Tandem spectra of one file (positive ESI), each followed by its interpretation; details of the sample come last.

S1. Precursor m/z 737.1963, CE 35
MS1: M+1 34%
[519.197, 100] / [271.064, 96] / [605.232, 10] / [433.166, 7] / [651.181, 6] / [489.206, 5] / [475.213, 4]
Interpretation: Ranked ion formulas (unconfirmed): C35H39NaO14P+ 0.17. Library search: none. tR 3026 s.

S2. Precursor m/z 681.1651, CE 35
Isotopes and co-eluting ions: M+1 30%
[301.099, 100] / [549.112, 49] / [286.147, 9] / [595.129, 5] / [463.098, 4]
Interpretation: Tentative composition C30H33O18+. A better scan would help confirm this. tR 3027 s.

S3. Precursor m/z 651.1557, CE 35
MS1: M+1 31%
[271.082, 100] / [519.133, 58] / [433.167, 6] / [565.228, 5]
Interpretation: Ranked ion formulas (unconfirmed): C26H35O17S+ 0.26. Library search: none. tR 3031 s.

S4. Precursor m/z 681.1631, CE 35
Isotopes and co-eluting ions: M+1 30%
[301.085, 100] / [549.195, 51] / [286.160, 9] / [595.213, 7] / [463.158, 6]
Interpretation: Ranked ion formulas (unconfirmed): C25H33N2O20+ 0.13. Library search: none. tR 3052 s.

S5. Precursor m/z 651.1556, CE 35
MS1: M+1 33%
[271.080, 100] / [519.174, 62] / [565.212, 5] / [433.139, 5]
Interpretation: Ranked ion formulas (unconfirmed): C24H38NaO15P2+ 0.10. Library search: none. tR 3062 s.

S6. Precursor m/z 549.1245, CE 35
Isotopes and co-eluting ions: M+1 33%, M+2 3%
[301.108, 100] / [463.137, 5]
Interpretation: [M+H]+ of C25H24O14; a weak lead is Chrysoeriol 7-O-(6''-malonyl-glucoside), COc1cc(-c2cc(=O)c3c(O)cc(OC4OC(COC(=O)CC(=O)O)C(O)C(O)C4O)cc3o2)ccc1O or something close to it. A better scan would help confirm this. tR 3091 s.
Peak assignments: 301.108 C17H17O5+
Candidates, with the chance of each: Peonidin 3-(6''-malonyl-glucoside), COc1cc(-c2[o+]c3cc(O)cc(O)c3cc2OC2OC(COC(=O)CC(=O)O)C(O)C(O)C2O)ccc1O as [M]+: 0.13; Chrysoeriol 7-O-(6''-malonyl-glucoside), COc1cc(-c2cc(=O)c3c(O)cc(OC4OC(COC(=O)CC(=O)O)C(O)C(O)C4O)cc3o2)ccc1O as [M+H]+: 0.07; Luteolin 4'-methyl ether 7-(6''-malonylglucoside), COc1ccc(-c2cc(=O)c3c(O)cc(OC4OC(COC(=O)CC(=O)O)C(O)C(O)C4O)cc3o2)cc1O as [M+H]+: 0.05; not listed: 0.75

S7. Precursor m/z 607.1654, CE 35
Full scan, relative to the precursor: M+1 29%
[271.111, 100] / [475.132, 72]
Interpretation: Tentative composition C28H31O15+. tR 3104 s.
Peak assignments: 271.111 C20H15O+

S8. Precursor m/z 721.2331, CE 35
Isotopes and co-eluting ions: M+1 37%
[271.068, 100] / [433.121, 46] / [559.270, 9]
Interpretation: Tentative composition C34H41O17+. A better scan would help confirm this. tR 3112 s.

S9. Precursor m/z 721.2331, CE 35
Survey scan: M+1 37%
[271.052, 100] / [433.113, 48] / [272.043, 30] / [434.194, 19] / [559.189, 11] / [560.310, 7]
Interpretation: Tentative composition C34H41O17+. A better scan would help confirm this. tR 3112 s.

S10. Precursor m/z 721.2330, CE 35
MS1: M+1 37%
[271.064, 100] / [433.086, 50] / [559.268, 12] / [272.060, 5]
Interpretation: Tentative composition C34H41O17+. A better scan would help confirm this. tR 3116 s.

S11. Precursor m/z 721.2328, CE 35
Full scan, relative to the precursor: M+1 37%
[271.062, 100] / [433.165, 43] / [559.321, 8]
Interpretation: Tentative composition C34H41O17+. A better scan would help confirm this. tR 3120 s.

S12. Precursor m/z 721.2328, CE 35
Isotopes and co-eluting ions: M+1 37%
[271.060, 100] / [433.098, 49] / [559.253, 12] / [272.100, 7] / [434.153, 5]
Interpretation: Tentative composition C34H41O17+. tR 3121 s.
Peak assignments: 271.060 C15H11O5+; 433.098 C17H21O13+; 559.253 C30H39O10+

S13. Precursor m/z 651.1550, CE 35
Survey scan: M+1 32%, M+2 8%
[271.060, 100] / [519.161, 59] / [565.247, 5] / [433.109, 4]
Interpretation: Ranked ion formulas (unconfirmed): C21H37N2O17P2+ 0.13. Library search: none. tR 3121 s.

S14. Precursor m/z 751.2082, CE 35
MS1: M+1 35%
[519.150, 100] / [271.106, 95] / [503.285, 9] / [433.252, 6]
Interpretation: Ranked ion formulas (unconfirmed): C26H45N2O19P2+ 0.31. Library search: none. tR 3130 s.

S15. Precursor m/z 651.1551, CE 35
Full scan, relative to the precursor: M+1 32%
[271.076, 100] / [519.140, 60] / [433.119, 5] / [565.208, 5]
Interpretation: Ranked ion formulas (unconfirmed): C21H37N2O17P2+ 0.32; C33H33O10P2+ 0.09. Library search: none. tR 3163 s.

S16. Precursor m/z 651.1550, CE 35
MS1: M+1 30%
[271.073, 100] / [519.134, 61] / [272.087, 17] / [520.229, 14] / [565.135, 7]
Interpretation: Ion formula C29H31O17+; adduct and structure open. A better scan would help confirm this. tR 3201 s.

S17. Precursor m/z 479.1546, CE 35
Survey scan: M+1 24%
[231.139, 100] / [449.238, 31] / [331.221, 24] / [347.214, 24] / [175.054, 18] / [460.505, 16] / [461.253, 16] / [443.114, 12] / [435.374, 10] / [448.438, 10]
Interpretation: Tentative composition C23H27O11+. Some main peaks are unassigned, so the spectrum may be mixed. tR 3205 s.

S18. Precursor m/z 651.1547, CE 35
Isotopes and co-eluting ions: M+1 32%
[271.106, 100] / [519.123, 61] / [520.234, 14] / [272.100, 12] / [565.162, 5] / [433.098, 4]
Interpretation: Ion formula C29H31O17+; adduct and structure open. A better scan would help confirm this. Some main peaks are unassigned, so the spectrum may be mixed. tR 3206 s.

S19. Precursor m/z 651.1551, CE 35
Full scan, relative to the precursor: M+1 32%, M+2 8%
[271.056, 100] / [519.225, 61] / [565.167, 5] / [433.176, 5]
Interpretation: Ion formula C29H31O17+; adduct and structure open. A better scan would help confirm this. tR 3219 s.

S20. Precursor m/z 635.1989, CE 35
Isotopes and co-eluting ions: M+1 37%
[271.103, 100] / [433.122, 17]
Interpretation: Ranked ion formulas (unconfirmed): C34H32N2NaO9+ 0.28. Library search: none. tR 3241 s.

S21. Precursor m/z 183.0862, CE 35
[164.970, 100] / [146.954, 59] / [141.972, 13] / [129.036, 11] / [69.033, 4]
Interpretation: Tentative composition C6H15O6+. Some main peaks are unassigned, so the spectrum may be mixed. tR 3250 s.

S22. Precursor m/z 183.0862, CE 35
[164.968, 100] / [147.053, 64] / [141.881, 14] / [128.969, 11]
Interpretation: Tentative composition C6H15O6+. Some main peaks are unassigned, so the spectrum may be mixed. tR 3281 s.

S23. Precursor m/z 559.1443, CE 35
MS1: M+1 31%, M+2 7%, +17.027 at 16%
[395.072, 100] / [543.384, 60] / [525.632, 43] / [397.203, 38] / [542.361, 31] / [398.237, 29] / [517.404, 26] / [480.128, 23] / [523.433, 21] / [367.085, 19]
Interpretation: Tentative composition C27H27O13+. Some main peaks are unassigned, so the spectrum may be mixed. tR 3311 s.

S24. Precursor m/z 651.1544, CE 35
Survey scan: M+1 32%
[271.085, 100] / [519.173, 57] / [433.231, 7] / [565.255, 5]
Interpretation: Ion formula C29H31O17+; adduct and structure open. A better scan would help confirm this. Some main peaks are unassigned, so the spectrum may be mixed. tR 3312 s.

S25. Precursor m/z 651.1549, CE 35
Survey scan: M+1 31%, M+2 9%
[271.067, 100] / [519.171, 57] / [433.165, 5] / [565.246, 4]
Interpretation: Ion formula C29H31O17+; adduct and structure open. A better scan would help confirm this. tR 3315 s.
Peak assignments: 271.067 C8H15O10+; 433.165 C26H25O6+

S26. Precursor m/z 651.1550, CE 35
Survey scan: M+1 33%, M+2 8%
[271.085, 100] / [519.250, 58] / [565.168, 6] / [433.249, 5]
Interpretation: Ion formula C29H31O17+; adduct and structure open. A better scan would help confirm this. Some main peaks are unassigned, so the spectrum may be mixed. tR 3319 s.

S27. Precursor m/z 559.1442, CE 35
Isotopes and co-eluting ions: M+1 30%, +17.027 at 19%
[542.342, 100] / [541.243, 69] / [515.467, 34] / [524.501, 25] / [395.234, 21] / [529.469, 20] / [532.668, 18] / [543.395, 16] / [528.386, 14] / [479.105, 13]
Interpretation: Tentative composition C27H27O13+. Some main peaks are unassigned, so the spectrum may be mixed. tR 3323 s.

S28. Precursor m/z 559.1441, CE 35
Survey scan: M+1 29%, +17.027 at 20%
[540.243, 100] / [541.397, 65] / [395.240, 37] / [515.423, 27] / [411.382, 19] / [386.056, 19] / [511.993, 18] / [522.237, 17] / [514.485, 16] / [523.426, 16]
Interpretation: Tentative composition C27H27O13+. Some main peaks are unassigned, so the spectrum may be mixed. tR 3327 s.

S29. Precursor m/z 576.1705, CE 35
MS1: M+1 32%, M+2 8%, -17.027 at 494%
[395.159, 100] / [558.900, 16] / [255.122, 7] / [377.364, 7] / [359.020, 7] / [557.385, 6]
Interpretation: Ranked ion formulas (unconfirmed): C27H30NO13+ 0.52. If right, neutral C27H26O13, [M+NH4]+. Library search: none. tR 3384 s.

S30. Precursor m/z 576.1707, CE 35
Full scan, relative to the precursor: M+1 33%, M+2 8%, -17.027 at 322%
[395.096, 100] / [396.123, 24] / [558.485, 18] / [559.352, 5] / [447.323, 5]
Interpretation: Tentative composition C27H30NO13+. tR 3406 s.
Peak assignments: 395.096 C18H19O10+; 396.123 C25H18NO4+

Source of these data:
Listed for the study as a whole: Petroselinum crispum, blank sample
Acquired on: LTQ-FT (Thermo Fisher Scientific)
Sample: cultivar: Paramount; treatment: cultivation shelf grown; tissue: shoot; organism: Petroselinum crispum
Project: LC-MS analysis of parsley
